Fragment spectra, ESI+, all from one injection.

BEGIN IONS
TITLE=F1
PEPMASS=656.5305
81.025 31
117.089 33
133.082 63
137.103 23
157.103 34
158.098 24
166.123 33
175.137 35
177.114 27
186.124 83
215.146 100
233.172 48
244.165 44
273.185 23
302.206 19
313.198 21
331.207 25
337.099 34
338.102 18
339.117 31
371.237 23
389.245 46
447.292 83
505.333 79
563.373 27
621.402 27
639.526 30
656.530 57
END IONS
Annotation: Best ion formula, uncertain: C34H74NO10+. Another ion of the same compound would help confirm this. Eluted at 339 s.

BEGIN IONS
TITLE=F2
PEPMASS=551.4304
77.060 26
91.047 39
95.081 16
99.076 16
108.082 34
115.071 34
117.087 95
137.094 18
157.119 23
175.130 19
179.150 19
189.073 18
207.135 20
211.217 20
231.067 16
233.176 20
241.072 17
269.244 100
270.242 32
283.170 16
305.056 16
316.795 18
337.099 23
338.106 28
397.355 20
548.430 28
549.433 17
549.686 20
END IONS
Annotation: Fragments with one fitting formula: 108.082 C7H10N+, 77.060 C3H9O2+. No formula scored well. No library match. Eluted at 393 s.

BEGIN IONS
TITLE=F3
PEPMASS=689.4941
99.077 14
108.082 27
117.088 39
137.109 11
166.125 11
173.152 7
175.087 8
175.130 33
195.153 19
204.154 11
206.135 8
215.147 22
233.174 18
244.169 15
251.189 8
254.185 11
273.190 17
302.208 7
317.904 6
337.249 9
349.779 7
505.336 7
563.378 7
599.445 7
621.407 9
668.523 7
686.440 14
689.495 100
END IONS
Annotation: Fragments with one fitting formula: 108.082 C7H10N+. No formula scored well. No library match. Eluted at 411 s.

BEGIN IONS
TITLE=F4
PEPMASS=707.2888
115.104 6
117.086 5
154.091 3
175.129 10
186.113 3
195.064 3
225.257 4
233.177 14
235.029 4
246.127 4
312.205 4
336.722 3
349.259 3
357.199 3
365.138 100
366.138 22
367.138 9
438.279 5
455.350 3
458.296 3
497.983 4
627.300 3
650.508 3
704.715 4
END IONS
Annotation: No formula scored well. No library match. Eluted at 422 s.

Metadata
Sample origin: Homo sapiens
Mass spectrometer: maXis
This injection: material: skin; clinical group: healthy
Project: DrugMetabolism
Tags: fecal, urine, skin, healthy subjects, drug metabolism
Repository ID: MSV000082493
